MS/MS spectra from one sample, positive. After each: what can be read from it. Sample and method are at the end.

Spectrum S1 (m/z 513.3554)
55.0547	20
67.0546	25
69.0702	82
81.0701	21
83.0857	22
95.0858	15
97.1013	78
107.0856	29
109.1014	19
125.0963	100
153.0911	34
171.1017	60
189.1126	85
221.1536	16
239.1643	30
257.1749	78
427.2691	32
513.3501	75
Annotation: Ranked ion formulas (unconfirmed): C25H54O8P+, score 0.62; C30H50NaO5+, score 0.37. If right, neutral C25H53O8P, [M+H]+. Assuming C25H54O8P+: main product ions: 257.1749 C14H25O4+, 239.1643 C14H23O3+, 221.1536 C14H21O2+, 189.1126 C9H17O4+, 171.1017 C9H15O3+, 153.0911 C9H13O2+, 125.0963 C8H13O+, 109.1014 C8H13+, 107.0856 C8H11+, 97.1013 C7H13+, 95.0858 C7H11+, 83.0857 C6H11+, 81.0701 C6H9+, 69.0702 C5H9+, 67.0546 C5H7+, 55.0547 C4H7+. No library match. It comes off at 397 s.

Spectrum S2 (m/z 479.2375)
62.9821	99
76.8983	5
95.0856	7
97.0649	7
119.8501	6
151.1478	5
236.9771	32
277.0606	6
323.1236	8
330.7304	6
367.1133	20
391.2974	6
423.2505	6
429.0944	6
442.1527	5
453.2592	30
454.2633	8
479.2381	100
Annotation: Low-mass fragments fit 97.0649 C6H9O+, 95.0856 C7H11+. No confident formula. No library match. It comes off at 416 s.

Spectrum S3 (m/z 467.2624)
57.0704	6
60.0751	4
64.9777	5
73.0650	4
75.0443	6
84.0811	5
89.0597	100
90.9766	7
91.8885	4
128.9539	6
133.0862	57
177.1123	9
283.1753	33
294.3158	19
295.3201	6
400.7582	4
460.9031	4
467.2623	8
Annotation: Low-mass fragments fit 133.0862 C6H13O3+, 89.0597 C4H9O2+, 84.0811 C5H10N+, 75.0443 C3H7O2+, 57.0704 C4H9+. No confident formula. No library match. It comes off at 350 s.

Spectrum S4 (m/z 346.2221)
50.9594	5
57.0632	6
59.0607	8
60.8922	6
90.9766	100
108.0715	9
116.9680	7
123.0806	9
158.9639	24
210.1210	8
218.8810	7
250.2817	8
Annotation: Low-mass fragments fit 123.0806 C8H11O+, 59.0607 C2H7N2+. No confident formula. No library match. It comes off at 495 s.

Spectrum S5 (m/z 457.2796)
69.0702	62	C5H9+
87.0441	18	C4H7O2+
90.9766	8
97.1013	24	C7H13+
107.0857	11	C8H11+
115.0391	28	C5H7O3+
125.0964	38	C8H13O+
171.1017	24	C9H15O3+
184.8891	24
189.1124	48	C9H17O4+
201.1128	10	C10H17O4+
221.1537	16	C14H21O2+
239.1644	11	C14H23O3+
252.8763	16
257.1747	100	C14H25O4+
258.1780	14
343.2484	8	C19H35O5+
457.2795	50	precursor
Annotation: Best ion formula, uncertain: C24H41O8+. It comes off at 354 s.
Chance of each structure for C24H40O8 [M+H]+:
  CC1(C)COC(=O)CCCCCCCC(=O)OCC(C)(C)COC(=O)CCCC(=O)OC1 (in silico): 0.10
  other: 0.90

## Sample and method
Organism or sample type: Homo sapiens
Instrument: Q Exactive
Study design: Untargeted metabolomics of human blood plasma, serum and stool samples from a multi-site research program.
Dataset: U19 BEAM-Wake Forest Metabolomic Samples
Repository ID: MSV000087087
